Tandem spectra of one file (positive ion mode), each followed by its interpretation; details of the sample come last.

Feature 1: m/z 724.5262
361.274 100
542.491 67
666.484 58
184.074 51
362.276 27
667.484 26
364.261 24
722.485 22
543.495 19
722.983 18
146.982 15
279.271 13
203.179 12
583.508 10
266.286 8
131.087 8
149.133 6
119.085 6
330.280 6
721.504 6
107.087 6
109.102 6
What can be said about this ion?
Composition C41H75NO7P+; not identified further. RT 480 s.

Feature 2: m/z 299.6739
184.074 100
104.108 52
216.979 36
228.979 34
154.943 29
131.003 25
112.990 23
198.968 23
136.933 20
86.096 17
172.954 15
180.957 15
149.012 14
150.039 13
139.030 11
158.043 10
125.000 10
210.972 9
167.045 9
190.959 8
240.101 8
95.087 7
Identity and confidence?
Fragments with one fitting formula: 95.087 C7H11+, 86.096 C5H12N+. No confident formula. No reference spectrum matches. RT 422 s.

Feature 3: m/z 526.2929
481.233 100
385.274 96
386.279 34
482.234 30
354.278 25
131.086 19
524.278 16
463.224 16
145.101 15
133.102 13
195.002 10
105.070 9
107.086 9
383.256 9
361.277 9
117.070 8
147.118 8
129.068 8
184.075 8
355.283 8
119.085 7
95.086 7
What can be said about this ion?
Tentative composition C27H45NO7P+. RT 371 s.

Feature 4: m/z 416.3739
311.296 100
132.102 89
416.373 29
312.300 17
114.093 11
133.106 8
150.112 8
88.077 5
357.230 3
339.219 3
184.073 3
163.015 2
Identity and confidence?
Tentative composition C24H50NO4+. This ion alone may not settle the call. RT 439 s.
Fragment ions: 88.077 C4H10NO+; 114.093 C6H12NO+; 132.102 C6H14NO2+; 311.296 C20H39O2+ (C4H11NO2 lost); 416.373 precursor

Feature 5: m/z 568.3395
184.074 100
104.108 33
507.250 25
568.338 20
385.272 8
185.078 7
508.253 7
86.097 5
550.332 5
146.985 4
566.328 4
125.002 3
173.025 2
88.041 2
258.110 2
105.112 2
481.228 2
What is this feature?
Likely the lipid LPC 22:6 (C30H50NO7P, [M+H]+). RT 374 s.
Fragment ions: 86.097 C5H12N+; 104.108 C5H14NO+; 146.985 C4H4O4P+; 184.074 C5H15NO4P+; 385.272 C18H42O6P+ (C12H9NO lost); 550.332 C30H49NO6P+ (H2O lost); 568.338 precursor

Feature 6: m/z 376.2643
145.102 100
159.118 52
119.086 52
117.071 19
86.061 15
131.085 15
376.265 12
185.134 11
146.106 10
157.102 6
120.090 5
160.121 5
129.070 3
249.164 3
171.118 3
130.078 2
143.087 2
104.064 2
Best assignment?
Likely formula C26H33NO ([M+H]+, ion C26H34NO+). RT 447 s.
Fragment ions: 86.061 C4H8NO+; 117.071 C9H9+; 119.086 C9H11+; 131.085 C10H11+; 145.102 C11H13+; 157.102 C12H13+; 159.118 C12H15+; 185.134 C14H17+ (C12H17NO lost); 376.265 precursor

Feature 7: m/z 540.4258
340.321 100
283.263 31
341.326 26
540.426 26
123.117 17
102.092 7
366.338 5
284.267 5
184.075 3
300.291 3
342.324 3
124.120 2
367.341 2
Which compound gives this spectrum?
Likely formula C31H57NO6 ([M+H]+, ion C31H58NO6+). Class: Fatty Acyls. RT 437 s.
Possible structures for C31H57NO6 [M+H]+ (probability): CCCCCCCCCCCCCCCC(=O)OCCN1C(C)(C)CC(OC(=O)CCC(=O)O)CC1(C)C (in silico): 0.23; not listed: 0.77
Fragment ions: 102.092 C5H12NO+; 123.117 C9H15+; 283.263 C18H35O2+; 340.321 C21H42NO2+; 366.338 C23H44NO2+ (C8H14O4 lost); 540.426 precursor

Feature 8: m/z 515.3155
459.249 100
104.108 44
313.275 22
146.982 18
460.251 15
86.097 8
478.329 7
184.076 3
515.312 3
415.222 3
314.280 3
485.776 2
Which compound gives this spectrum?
Fragments with one fitting formula: 104.108 C5H14NO+, 86.097 C5H12N+. No confident formula. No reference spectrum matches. RT 384 s.

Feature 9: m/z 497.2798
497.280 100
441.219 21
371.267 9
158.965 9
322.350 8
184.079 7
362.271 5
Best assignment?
Tentatively Cc1c(C)c(S(=O)(=O)NC(N)=NCCCC(N)C(=O)OC(C)(C)C)c(C)c2c1OC(C)(C)CC2 (C24H40N4O5S, [M+H]+). This scan alone may not settle the call. RT 467 s.
Possible structures for C24H40N4O5S [M+H]+ (probability): Cc1c(C)c(S(=O)(=O)NC(N)=NCCCC(N)C(=O)OC(C)(C)C)c(C)c2c1OC(C)(C)CC2: 0.53; not listed: 0.47
Fragment ions: 184.079 C9H14NOS+; 362.271 C22H36NO3+ (C2H5N3O2S lost); 371.267 C18H35N4O4+ (C6H6OS lost); 441.219 C20H33N4O5S+ (C4H8 lost); 497.280 precursor

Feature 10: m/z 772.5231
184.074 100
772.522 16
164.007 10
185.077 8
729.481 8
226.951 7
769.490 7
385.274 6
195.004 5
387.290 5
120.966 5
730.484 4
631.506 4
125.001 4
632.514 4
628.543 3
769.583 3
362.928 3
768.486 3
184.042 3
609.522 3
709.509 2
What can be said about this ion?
Tentative composition C43H76NNaO7P+. This ion alone may not settle the call. RT 520 s.
Fragment ions: 195.004 C3H9NaO6P+; 772.522 precursor

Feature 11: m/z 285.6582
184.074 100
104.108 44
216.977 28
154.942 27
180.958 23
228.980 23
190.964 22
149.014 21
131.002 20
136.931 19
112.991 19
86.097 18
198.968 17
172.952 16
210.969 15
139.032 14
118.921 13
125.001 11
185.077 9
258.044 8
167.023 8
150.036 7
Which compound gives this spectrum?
Likely inorganic or metal-containing ion. This scan alone may not settle the call. RT 384 s.

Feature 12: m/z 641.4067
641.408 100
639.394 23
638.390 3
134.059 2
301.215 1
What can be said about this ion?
Tentative composition C36H58NaO8+. This scan alone may not settle the call. RT 500 s.

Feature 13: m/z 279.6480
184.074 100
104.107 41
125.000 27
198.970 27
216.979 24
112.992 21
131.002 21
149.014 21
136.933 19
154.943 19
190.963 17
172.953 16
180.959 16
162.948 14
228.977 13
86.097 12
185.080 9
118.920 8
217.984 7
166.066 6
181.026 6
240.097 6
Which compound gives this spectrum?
No confident formula. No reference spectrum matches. RT 373 s.

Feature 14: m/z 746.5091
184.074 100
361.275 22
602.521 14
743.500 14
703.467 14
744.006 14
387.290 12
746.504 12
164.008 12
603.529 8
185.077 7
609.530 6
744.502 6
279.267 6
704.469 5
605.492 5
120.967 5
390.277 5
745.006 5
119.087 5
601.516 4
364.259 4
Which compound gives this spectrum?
Tentative composition C41H74NNaO7P+. RT 525 s.
Fragment ions: 119.087 C9H11+; 164.008 C6H5NaO4+•; 279.267 C17H36NaO+; 361.275 C23H37O3+; 390.277 C18H42NNaO4P+; 605.492 C39H66NaO3+ (C2H8NO4P lost)

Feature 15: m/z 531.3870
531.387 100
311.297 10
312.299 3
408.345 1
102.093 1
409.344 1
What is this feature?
Tentative composition C27H56NaO8+. Class: Organooxygen compounds. This ion alone may not settle the call. RT 450 s.
Fragment ions: 311.297 C20H39O2+; 531.387 precursor

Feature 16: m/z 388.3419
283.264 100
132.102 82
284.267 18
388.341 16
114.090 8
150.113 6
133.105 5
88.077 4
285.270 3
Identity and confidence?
[M+H]+ of C22H45NO4; probably 2-[bis(2-hydroxyethyl)amino]ethyl hexadecanoate, CCCCCCCCCCCCCCCC(=O)OCCN(CCO)CCO or a near isomer. RT 400 s.
Possible structures for C22H45NO4 [M+H]+ (probability): 2-[bis(2-hydroxyethyl)amino]ethyl hexadecanoate, CCCCCCCCCCCCCCCC(=O)OCCN(CCO)CCO: 0.71; not listed: 0.29
Fragment ions: 88.077 C4H10NO+; 132.102 C6H14NO2+; 150.113 C6H16NO3+; 283.264 C18H35O2+ (C4H11NO2 lost); 388.341 precursor

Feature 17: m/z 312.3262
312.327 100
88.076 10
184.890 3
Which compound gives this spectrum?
Composition C20H42NO+; not identified further. RT 527 s.
Fragment ions: 88.076 C4H10NO+; 312.327 precursor

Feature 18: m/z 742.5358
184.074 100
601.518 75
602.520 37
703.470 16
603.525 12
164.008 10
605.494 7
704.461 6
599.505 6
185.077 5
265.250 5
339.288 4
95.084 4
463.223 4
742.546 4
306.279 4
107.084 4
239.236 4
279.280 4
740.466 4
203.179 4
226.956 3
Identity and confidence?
Tentative composition C41H77NO8P+. Class: Glycerophospholipids. This scan alone may not settle the call. RT 528 s.
Fragment ions: 184.074 C5H15NO4P+; 599.505 C39H67O4+ (C2H10NO4P lost); 605.494 C34H70O6P+ (C7H7NO2 lost); 742.546 precursor

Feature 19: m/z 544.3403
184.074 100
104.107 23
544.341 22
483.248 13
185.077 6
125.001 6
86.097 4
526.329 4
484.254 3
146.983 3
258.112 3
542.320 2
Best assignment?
Likely the lipid LPC 20:4 (C28H50NO7P, [M+H]+). RT 373 s.
Fragment ions: 86.097 C5H12N+; 104.107 C5H14NO+; 125.001 C2H6O4P+; 184.074 C5H15NO4P+; 544.341 precursor

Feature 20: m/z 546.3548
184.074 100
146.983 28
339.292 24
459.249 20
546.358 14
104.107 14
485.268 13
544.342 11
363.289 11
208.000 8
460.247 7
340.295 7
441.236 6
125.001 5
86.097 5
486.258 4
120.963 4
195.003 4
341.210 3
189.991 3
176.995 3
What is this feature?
Likely formula C28H52NO7P ([M+H]+, ion C28H53NO7P+). Class: Glycerophospholipids. RT 387 s.
Fragment ions: 86.097 C5H12N+; 104.107 C5H14NO+; 125.001 C2H6O4P+; 184.074 C5H15NO4P+; 339.292 C21H39O3+; 363.289 C23H39O3+ (C5H14NO4P lost); 460.247 C22H39NO7P+ (C6H14 lost); 546.358 precursor

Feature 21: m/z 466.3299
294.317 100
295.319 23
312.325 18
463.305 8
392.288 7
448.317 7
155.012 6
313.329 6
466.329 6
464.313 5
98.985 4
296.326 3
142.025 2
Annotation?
Likely the lipid LPE O-18:1 (C23H48NO6P, [M+H]+). This scan alone may not settle the call. RT 429 s.
Fragment ions: 294.317 C20H40N+ (C3H9O6P lost); 466.329 precursor

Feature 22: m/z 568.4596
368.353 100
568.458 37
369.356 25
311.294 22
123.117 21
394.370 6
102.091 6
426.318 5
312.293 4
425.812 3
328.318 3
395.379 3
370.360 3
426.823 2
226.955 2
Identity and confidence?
Likely formula C33H61NO6 ([M+H]+, ion C33H62NO6+). This scan alone may not settle the call. RT 479 s.
Possible structures for C33H61NO6 [M+H]+ (probability): CCCCCCCCCCCCCCCCCC(=O)OCCN1C(C)(C)CC(OC(=O)CCC(=O)O)CC1(C)C (in silico): 0.15; not listed: 0.85
Fragment ions: 123.117 C9H15+; 368.353 C23H46NO2+; 394.370 C25H48NO2+ (C8H14O4 lost); 568.458 precursor

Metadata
Sample origin: Mus musculus
Mass spectrometer: impact
Study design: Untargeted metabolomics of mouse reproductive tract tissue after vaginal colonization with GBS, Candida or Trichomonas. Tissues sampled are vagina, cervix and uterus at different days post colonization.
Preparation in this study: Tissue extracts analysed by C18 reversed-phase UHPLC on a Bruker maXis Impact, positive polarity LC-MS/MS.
Method: C18 RP-UHPLC positive maXis Impact
Treatment: Trichomonas colonization
Material: vagina
Keywords: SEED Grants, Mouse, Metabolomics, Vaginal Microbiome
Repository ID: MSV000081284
